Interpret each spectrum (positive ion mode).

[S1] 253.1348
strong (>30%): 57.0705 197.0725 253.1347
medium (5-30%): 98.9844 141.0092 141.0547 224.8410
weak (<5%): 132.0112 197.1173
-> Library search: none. Ranked ion formulas (unconfirmed): C14H22O2P+ 0.63. If right, neutral C14H21O2P, [M+H]+. If C14H22O2P+: main product ions: 197.0725 C10H14O2P+, 141.0092 C6H6O2P+. Losses from the precursor: C4H8 to 197.0725. RT = 5.1 min

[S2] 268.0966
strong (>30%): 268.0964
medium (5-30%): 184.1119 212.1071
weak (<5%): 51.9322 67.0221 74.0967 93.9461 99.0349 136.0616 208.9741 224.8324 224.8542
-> Tentative composition C16H14NO3+. May be an in-source fragment. RT = 5.1 min

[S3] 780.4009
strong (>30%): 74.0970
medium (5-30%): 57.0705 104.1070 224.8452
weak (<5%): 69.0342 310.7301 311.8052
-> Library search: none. Formula: undetermined. Small ions: 104.1070 C5H14NO+, 74.0970 C4H12N+. RT = 5.1 min

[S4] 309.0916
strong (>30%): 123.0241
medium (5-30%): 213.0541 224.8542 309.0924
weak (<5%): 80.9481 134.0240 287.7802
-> Fragment formulas: 213.0541 C13H9O3+, 123.0241 C7H4FO+. Tentative composition C19H14FO3+. RT = 5.4 min.
Structure candidates for C19H13FO3 [M+H]+, most likely first: (4-fluorophenyl)-[4-(4-hydroxyphenoxy)phenyl]methanone, O=C(c1ccc(F)cc1)c1ccc(Oc2ccc(O)cc2)cc1 (20%) | (2-fluorophenyl)-[4-(4-hydroxyphenoxy)phenyl]methanone, O=C(c1ccc(Oc2ccc(O)cc2)cc1)c1ccccc1F (5%) | none of these (75%)

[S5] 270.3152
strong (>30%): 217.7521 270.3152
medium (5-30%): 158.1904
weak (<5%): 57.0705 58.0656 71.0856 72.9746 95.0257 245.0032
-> Fragments: 158.1904 C10H24N+, 71.0856 C5H11+, 58.0656 C3H8N+, 57.0705 C4H9+. Ion formula C18H40N+; adduct and structure open. RT = 5.5 min

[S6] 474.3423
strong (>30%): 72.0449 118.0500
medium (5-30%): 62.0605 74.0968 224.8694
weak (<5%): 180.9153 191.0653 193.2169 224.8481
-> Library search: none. Ranked ion formulas (unconfirmed): C25H48NO7+ 0.76. If C25H48NO7+: fragments: 118.0500 C4H8NO3+, 74.0968 C4H12N+, 72.0449 C3H6NO+, 62.0605 C2H8NO+. RT = 5.6 min

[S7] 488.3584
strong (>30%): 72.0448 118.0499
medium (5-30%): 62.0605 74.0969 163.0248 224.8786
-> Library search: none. Ranked ion formulas (unconfirmed): C26H50NO7+ 0.53. If C26H50NO7+: main product ions: 163.0248 C5H7O6+, 118.0499 C4H8NO3+, 74.0969 C4H12N+, 72.0448 C3H6NO+, 62.0605 C2H8NO+. RT = 5.8 min

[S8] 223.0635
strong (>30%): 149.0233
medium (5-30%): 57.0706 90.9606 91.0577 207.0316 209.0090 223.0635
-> Probably not a sample metabolite as such: calcium adduct ion, CaC10H15O3+. RT = 5.8 min

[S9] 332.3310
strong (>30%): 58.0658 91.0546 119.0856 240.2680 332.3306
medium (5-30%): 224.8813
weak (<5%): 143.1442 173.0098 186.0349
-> Fragments: 119.0856 C9H11+, 91.0546 C7H7+. Tentative composition C23H42N+. RT = 5.9 min.
Structure candidates for C23H42N [M]+, most likely first: dodecyl-[(4-ethylphenyl)methyl]-dimethylazanium, CCCCCCCCCCCC[N+](C)(C)Cc1ccc(CC)cc1 (27%) | Benzyl-dimethyl-tetradecylammonium, CCCCCCCCCCCCCC[N+](C)(C)Cc1ccccc1 (8%) | dodecyl-dimethyl-(1-phenylpropan-2-yl)azanium, CCCCCCCCCCCC[N+](C)(C)C(C)Cc1ccccc1 (6%) | none of these (59%)

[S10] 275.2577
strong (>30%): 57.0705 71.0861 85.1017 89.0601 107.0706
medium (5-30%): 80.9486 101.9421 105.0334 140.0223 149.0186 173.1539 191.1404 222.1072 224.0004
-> Assigned ions: 107.0706 C4H11O3+, 85.1017 C6H13+, 71.0861 C5H11+, 57.0705 C4H9+. Likely 2-(2-dodecoxyethoxy)ethanol, CCCCCCCCCCCCOCCOCCO or a close isomer (C16H34O3, [M+H]+). Likely class: Organooxygen compounds. RT = 6.0 min.
Structure candidates for C16H34O3 [M+H]+, most likely first: 2-(2-dodecoxyethoxy)ethanol, CCCCCCCCCCCCOCCOCCO (75%) | none of these (25%)

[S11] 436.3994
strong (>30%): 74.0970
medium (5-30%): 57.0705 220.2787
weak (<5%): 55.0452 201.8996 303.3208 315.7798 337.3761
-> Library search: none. Formula: undetermined. Small ions: 74.0970 C4H12N+, 57.0705 C4H9+. RT = 6.0 min

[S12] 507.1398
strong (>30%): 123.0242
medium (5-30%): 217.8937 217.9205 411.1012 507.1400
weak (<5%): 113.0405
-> Fragment formulas: 411.1012 C29H15O3+, 123.0242 C7H4FO+. [M+H]+ of C32H20F2O4, probably O=C(c1ccc(F)cc1)c1ccc(Oc2ccc(Oc3ccc(C(=O)c4ccc(F)cc4)cc3)cc2)cc1. RT = 6.1 min.
Structure candidates for C32H20F2O4 [M+H]+, most likely first: O=C(c1ccc(F)cc1)c1ccc(Oc2ccc(Oc3ccc(C(=O)c4ccc(F)cc4)cc3)cc2)cc1 (82%) | none of these (18%)

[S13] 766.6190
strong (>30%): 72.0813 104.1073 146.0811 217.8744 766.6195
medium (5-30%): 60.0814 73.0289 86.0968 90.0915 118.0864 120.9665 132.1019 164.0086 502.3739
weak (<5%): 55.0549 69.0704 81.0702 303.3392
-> Fragments: 146.0811 C6H12NO3+, 104.1073 C5H14NO+, 72.0813 C4H10N+. Ion C45H84NO8+, likely [M+H]+ of C45H83NO8; structure open. RT = 6.2 min

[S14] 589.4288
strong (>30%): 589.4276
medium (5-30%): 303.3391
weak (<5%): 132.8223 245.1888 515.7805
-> Ion formula C30H62NaO9+; adduct and structure open. This ion alone may not settle the call. RT = 6.2 min

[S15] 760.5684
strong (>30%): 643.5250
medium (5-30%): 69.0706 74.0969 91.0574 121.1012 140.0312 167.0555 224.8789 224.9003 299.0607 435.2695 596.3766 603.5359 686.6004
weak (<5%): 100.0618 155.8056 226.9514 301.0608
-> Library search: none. Formula: undetermined. Small ions: 121.1012 C9H13+, 74.0969 C4H12N+. RT = 6.2 min

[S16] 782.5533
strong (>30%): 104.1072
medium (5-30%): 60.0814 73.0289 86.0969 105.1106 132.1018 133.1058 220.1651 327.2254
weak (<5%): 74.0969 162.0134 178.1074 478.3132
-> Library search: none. Formula: undetermined. Small ions: 132.1018 C6H14NO2+, 104.1072 C5H14NO+, 86.0969 C5H12N+, 73.0289 C3H5O2+, 60.0814 C3H10N+. Often a marker: 104.1072 (choline); isomers are possible. RT = 6.2 min

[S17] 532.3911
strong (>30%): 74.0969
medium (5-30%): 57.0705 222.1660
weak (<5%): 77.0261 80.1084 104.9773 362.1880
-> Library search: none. Formula: undetermined. Small ions: 74.0969 C4H12N+, 57.0705 C4H9+. RT = 6.5 min

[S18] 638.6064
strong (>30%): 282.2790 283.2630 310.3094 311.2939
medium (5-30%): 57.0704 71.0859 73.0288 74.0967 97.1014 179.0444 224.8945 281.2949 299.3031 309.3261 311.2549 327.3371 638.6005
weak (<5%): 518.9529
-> Tentative composition C40H80NO4+. This scan alone may not settle the call. RT = 6.6 min

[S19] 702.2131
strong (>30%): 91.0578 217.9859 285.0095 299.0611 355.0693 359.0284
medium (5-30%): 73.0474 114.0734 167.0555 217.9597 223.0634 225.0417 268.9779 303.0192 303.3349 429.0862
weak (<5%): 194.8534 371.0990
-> Likely siloxane background ion. RT = 6.8 min

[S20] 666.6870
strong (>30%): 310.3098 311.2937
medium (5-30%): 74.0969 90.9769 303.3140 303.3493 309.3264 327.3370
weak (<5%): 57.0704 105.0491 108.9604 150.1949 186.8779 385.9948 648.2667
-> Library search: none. Ranked ion formulas (unconfirmed): C42H88N3O2+ 0.39. Small ions: 74.0969 C4H12N+. RT = 7.0 min

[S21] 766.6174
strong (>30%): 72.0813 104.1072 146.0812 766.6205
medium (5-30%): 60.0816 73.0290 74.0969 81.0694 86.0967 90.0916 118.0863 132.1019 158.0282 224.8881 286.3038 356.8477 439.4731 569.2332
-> Ion C45H84NO8+, likely [M+H]+ of C45H83NO8; structure open. RT = 7.0 min

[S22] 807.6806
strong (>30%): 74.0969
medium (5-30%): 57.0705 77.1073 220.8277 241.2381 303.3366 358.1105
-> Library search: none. Formula: undetermined. Small ions: 74.0969 C4H12N+, 57.0705 C4H9+. RT = 7.2 min

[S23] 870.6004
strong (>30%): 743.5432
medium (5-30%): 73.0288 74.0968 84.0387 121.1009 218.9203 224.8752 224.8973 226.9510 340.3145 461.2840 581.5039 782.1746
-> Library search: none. Formula: undetermined. Small ions: 121.1009 C9H13+, 74.0968 C4H12N+, 73.0288 C3H5O2+. RT = 7.2 min

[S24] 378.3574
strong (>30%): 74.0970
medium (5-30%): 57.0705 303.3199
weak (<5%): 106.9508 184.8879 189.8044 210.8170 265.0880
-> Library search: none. Formula: undetermined. Small ions: 74.0970 C4H12N+, 57.0705 C4H9+. RT = 7.3 min

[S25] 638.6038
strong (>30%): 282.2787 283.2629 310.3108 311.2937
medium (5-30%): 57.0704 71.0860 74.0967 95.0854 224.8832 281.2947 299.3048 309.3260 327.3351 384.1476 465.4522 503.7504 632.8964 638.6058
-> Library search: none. Formula: undetermined. Small ions: 95.0854 C7H11+, 74.0967 C4H12N+, 71.0860 C5H11+, 57.0704 C4H9+. RT = 7.5 min

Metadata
Acquired on: Q Exactive HF
Sample metadata: run type: blank; method: Q Exactive HF
Dataset: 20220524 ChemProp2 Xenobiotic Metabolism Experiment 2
